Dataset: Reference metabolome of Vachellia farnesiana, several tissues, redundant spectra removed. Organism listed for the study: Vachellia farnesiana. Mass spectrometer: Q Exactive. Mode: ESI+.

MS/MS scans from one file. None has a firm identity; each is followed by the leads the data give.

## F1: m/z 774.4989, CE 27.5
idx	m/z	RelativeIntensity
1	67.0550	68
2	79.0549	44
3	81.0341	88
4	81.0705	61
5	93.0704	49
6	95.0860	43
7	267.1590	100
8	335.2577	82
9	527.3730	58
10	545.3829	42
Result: Small ions: 95.0860 C7H11+, 93.0704 C7H9+.

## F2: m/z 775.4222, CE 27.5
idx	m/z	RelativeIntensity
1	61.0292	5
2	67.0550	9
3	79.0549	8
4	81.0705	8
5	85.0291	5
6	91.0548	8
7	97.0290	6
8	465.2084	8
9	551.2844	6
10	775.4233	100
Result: Small ions: 91.0548 C7H7+.

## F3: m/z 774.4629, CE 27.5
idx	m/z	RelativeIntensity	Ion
1	67.0550	88	C5H7+
2	79.0548	75	C6H7+
3	81.0341	96	C5H5O+
4	81.0705	100	C6H9+
5	91.0547	84	C7H7+
6	93.0704	78	C7H9+
7	105.0703	63	C8H9+
8	211.1327	75	C12H19O3+
9	285.1696	87	C15H25O5+
10	479.3001	91	C27H43O7+
Result: C39H68NO14+; most likely C39H64O14 as [M+NH4]+. No structure assigned.

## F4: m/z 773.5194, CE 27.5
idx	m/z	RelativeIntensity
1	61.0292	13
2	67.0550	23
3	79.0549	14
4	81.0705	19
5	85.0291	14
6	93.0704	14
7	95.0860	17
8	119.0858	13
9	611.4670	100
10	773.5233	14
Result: Mass differences fit C6H10O5 to 611.4670. Small ions: 119.0858 C9H11+, 95.0860 C7H11+, 93.0704 C7H9+.

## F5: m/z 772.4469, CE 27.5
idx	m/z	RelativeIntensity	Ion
1	67.0550	53	C5H7+
2	79.0549	52	C6H7+
3	81.0705	65	C6H9+
4	91.0548	44	C7H7+
5	93.0704	64	C7H9+
6	95.0860	28	C7H11+
7	105.0703	33	C8H9+
8	107.0858	34	C8H11+
9	283.1539	62	C15H23O5+
10	477.2845	100	C27H41O7+
Result: C39H66NO14+; most likely C39H62O14 as [M+NH4]+. No structure assigned.

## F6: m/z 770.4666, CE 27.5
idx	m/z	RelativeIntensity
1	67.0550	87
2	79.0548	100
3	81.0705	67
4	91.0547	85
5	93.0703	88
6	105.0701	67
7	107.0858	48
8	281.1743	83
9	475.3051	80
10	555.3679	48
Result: Small ions: 107.0858 C8H11+, 105.0701 C8H9+, 93.0703 C7H9+, 91.0547 C7H7+.

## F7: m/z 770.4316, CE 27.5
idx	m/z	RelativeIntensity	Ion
1	67.0550	40	C5H7+
2	69.0706	33	C5H9+
3	79.0548	37	C6H7+
4	81.0705	35	C6H9+
5	91.0547	32	C7H7+
6	93.0703	36	C7H9+
7	283.1537	67	C15H23O5+
8	291.1952	100	C18H27O3+
9	365.2318	42	C21H33O5+
10	573.3417	85	C33H49O8+ loss of C6H15NO6
Result: C39H64NO14+; most likely C39H60O14 as [M+NH4]+. No structure assigned.

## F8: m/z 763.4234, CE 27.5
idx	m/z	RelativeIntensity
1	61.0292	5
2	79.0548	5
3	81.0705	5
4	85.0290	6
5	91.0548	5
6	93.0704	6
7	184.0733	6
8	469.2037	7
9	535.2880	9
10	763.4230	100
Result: Small ions: 93.0704 C7H9+, 91.0548 C7H7+, 85.0290 C4H5O2+, 79.0548 C6H7+.

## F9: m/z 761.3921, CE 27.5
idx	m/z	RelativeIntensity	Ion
1	61.0292	4	C2H5O2+
2	79.0549	4	C6H7+
3	81.0342	7	C5H5O+
4	81.0706	3	C6H9+
5	85.0290	5	C4H5O2+
6	91.0547	4	C7H7+
7	149.0963	4	C10H13O+
8	283.1514	7	C13H24NaO5+
9	501.2305	27	C22H38NaO11+
10	761.3925	100	precursor
Result: C35H62NaO16+; most likely C35H62O16 as [M+Na]+. No structure assigned.

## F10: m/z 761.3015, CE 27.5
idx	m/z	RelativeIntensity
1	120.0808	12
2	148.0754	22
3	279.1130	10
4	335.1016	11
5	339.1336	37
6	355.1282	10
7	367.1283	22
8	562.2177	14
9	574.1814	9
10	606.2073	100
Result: Small ions: 148.0754 C9H10NO+, 120.0808 C8H10N+.

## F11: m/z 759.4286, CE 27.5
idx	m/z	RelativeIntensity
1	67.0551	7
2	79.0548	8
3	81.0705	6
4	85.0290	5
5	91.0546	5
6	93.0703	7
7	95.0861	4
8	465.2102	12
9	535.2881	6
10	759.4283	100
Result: Small ions: 95.0861 C7H11+, 93.0703 C7H9+, 91.0546 C7H7+, 85.0290 C4H5O2+.

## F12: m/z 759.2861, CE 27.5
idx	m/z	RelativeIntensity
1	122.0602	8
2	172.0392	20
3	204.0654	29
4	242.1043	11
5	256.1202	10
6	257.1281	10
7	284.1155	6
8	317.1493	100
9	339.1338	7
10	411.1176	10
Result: Small ions: 122.0602 C7H8NO+.

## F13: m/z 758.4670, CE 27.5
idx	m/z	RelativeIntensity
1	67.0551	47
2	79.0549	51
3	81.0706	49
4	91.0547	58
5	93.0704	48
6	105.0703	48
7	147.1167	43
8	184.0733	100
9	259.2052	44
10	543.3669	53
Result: Small ions: 147.1167 C11H15+, 105.0703 C8H9+, 93.0704 C7H9+, 91.0547 C7H7+.

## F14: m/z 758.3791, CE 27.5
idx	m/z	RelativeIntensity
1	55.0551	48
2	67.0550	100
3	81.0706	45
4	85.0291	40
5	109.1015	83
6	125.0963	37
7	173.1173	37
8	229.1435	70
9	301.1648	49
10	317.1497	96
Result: Small ions: 173.1173 C9H17O3+, 125.0963 C8H13O+, 109.1015 C8H13+.

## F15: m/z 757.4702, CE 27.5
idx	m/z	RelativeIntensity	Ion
1	61.0292	6	C2H5O2+
2	69.0344	4	C4H5O+
3	73.0292	4	C3H5O2+
4	81.0342	5	C5H5O+
5	85.0291	5	C4H5O2+
6	91.0548	4	C7H7+
7	93.0704	4	C7H9+
8	497.3100	5
9	501.2321	13	C22H38NaO11+
10	757.4706	100	precursor
Result: C38H70NaO13+; most likely C38H70O13 as [M+Na]+. No structure assigned.

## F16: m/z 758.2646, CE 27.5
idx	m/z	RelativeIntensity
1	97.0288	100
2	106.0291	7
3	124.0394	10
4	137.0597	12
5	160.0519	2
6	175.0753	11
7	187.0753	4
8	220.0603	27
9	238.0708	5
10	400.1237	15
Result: Tentative formulas, best first: C37H44NO16+ 0.74. If C37H44NO16+: fragment formulas: 400.1237 C17H22NO10+, 238.0708 C11H12NO5+, 220.0603 C11H10NO4+, 187.0753 C12H11O2+, 175.0753 C11H11O2+, 137.0597 C8H9O2+, 97.0288 C5H5O2+.

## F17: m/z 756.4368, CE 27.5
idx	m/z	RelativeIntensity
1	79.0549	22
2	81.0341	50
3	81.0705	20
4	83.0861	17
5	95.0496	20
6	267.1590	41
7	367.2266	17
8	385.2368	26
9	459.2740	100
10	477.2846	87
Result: Small ions: 95.0496 C6H7O+.

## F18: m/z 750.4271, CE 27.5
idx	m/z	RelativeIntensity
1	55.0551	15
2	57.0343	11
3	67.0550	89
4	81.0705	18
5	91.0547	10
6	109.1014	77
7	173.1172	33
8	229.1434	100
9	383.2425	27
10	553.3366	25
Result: Small ions: 173.1172 C9H17O3+, 109.1014 C8H13+, 91.0547 C7H7+.

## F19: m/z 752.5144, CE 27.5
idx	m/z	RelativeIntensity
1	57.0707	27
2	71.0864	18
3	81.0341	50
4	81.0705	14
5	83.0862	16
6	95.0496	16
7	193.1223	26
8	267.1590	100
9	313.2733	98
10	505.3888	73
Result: Small ions: 95.0496 C6H7O+. Tentative formulas, best first: C42H76NO6P2+ 0.17.

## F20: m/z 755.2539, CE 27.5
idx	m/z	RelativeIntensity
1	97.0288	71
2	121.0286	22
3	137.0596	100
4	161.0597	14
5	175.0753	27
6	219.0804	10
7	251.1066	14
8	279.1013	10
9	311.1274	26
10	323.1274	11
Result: Tentative formulas, best first: C38H43O16+ 0.82. If right, neutral C38H42O16, [M+H]+. If C38H43O16+: peaks explained: 323.1274 C20H19O4+, 311.1274 C19H19O4+, 279.1013 C18H15O3+, 251.1066 C17H15O2+, 219.0804 C16H11O+, 175.0753 C11H11O2+, 161.0597 C10H9O2+, 137.0596 C8H9O2+, 121.0286 C7H5O2+, 97.0288 C5H5O2+.

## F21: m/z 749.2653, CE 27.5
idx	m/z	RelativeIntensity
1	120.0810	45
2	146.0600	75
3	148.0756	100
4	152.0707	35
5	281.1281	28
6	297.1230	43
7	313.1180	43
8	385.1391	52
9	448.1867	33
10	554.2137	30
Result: Small ions: 152.0707 C8H10NO2+, 120.0810 C8H10N+.

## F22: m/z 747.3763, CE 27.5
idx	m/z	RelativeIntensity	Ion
1	61.0292	5	C2H5O2+
2	81.0341	6	C5H5O+
3	85.0290	5	C4H5O2+
4	93.0704	4	C7H9+
5	97.0288	4	C5H5O2+
6	283.1515	4	C13H24NaO5+
7	443.1891	7	C19H32NaO10+
8	487.2151	8	C21H36NaO11+
9	501.2303	14	C22H38NaO11+
10	747.3766	100	precursor
Result: C34H60NaO16+; most likely C34H60O16 as [M+Na]+. No structure assigned.

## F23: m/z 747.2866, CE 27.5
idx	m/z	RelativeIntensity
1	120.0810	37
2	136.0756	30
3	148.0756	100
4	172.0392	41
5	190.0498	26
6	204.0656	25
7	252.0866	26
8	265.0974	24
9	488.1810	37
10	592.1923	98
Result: Small ions: 136.0756 C8H10NO+, 120.0810 C8H10N+. Tentative formulas, best first: C38H43N4O12+ 0.16.

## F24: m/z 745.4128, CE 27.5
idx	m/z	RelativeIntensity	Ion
1	61.0292	6	C2H5O2+
2	67.0550	6	C5H7+
3	81.0704	5	C6H9+
4	85.0290	5	C4H5O2+
5	93.0702	5	C7H9+
6	95.0860	5	C7H11+
7	97.0288	5	C5H5O2+
8	249.1098	10	C12H18NaO4+
9	519.2928	9	C27H44NaO8+
10	745.4124	100	precursor
Result: C39H62NaO12+; most likely C39H62O12 as [M+Na]+. No structure assigned.

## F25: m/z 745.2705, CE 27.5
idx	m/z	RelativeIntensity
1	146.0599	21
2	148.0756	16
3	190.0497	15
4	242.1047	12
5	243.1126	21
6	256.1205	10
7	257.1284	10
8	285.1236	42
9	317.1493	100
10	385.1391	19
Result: Tentative formulas, best first: C38H41N4O12+ 0.09.

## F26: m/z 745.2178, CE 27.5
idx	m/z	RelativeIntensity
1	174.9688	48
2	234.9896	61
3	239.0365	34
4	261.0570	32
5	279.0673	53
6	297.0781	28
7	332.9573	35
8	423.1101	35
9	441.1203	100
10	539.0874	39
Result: Not annotated.

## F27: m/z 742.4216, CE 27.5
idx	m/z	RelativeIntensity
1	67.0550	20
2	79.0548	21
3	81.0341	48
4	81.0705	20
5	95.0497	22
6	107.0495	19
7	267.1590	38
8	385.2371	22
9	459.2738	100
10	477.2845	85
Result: Small ions: 107.0495 C7H7O+, 95.0497 C6H7O+.

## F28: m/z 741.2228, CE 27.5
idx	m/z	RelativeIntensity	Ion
1	70.0659	4
2	71.0499	12	C4H7O+
3	83.0497	4
4	85.0290	18	C4H5O2+
5	111.0444	3
6	129.0547	5	C6H9O3+
7	153.0181	3
8	287.0548	100	C15H11O6+
Result: Tentatively CC1OC(Oc2c(-c3ccc(O)cc3)oc3cc(OC4OC(CO)C(O)C(O)C4OC4OC(C)C(O)C(O)C4O)cc(O)c3c2=O)C(O)C(O)C1O or a related isomer (C33H40O19, [M+H]+).
Chance of each structure for C33H40O19 [M+H]+: Kaempferol-3-Glucoside-2''-Rhamnoside-7-Rhamnoside, CC1OC(Oc2cc(O)c3c(=O)c(OC4OC(CO)C(O)C(O)C4OC4OC(C)C(O)C(O)C4O)c(-c4ccc(O)cc4)oc3c2)C(O)C(O)C1O (0.16); CC1OC(Oc2cc(O)c3c(=O)c(OC4OC(C)C(O)C(O)C4OC4OC(CO)C(O)C(O)C4O)c(-c4ccc(O)cc4)oc3c2)C(O)C(O)C1O (0.10); CC1OC(Oc2c(-c3ccc(O)cc3)oc3cc(OC4OC(CO)C(O)C(O)C4OC4OC(C)C(O)C(O)C4O)cc(O)c3c2=O)C(O)C(O)C1O (0.09); CC1OC(Oc2cc(O)c3c(=O)c(OC4OC(C)C(OC5OC(CO)C(O)C(O)C5O)C(O)C4O)c(-c4ccc(O)cc4)oc3c2)C(O)C(O)C1O (0.08); other (0.57)

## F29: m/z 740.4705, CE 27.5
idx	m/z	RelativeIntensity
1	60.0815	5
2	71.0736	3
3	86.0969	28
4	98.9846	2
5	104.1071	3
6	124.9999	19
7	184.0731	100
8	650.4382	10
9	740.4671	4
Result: Small ions: 86.0969 C5H12N+. Tentative formulas, best first: C36H71NO12P+ 0.49; C41H67NNaO9+ 0.31.

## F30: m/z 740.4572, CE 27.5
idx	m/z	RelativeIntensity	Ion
1	67.0550	40	C5H7+
2	81.0705	41	C6H9+
3	93.0704	52	C7H9+
4	95.0860	50	C7H11+
5	135.1168	47	C10H15+
6	163.1118	52	C11H15O+
7	227.1278	87	C12H19O4+
8	283.1540	96	C15H23O5+
9	335.2578	100	C21H35O3+
10	543.3683	91	C33H51O6+ loss of C6H15NO6
Result: Tentative composition C39H66NO12+.

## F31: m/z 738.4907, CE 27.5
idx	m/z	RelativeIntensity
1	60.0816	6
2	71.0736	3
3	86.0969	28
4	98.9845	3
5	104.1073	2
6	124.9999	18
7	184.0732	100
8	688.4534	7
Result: Tentative formulas, best first: C37H73NO11P+ 0.54; C42H69NNaO8+ 0.08. If right, neutral C37H72NO11P, [M+H]+. If C37H73NO11P+: assigned ions: 688.4534 C36H67NO9P+, 184.0732 C5H15NO4P+, 124.9999 C2H6O4P+, 86.0969 C5H12N+, 60.0816 C3H10N+.

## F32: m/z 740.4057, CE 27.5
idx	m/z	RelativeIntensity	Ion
1	67.0550	47	C5H7+
2	79.0549	41	C6H7+
3	81.0341	81	C5H5O+
4	93.0704	40	C7H9+
5	163.1118	39	C11H15O+
6	267.1590	89	C15H23O4+
7	283.1537	74	C15H23O5+
8	301.1647	67	C15H25O6+
9	475.2689	90
10	493.2794	100
Result: Tentative composition C34H62NO16+.

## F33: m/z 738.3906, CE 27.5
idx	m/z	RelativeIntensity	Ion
1	67.0550	26	C5H7+
2	81.0342	75	C5H5O+
3	81.0706	27	C6H9+
4	91.0548	33	C7H7+
5	95.0497	28	C6H7O+
6	133.1013	41	C10H13+
7	267.1590	100	C15H23O4+
8	299.1489	83	C15H23O6+
9	473.2532	27
10	491.2639	100
Result: Tentative composition C34H60NO16+.

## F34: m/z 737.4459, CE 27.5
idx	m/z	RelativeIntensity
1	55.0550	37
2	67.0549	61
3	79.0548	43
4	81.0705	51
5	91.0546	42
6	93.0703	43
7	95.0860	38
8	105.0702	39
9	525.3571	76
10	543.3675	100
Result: Small ions: 105.0702 C8H9+, 95.0860 C7H11+, 93.0703 C7H9+, 91.0546 C7H7+, 81.0705 C6H9+.
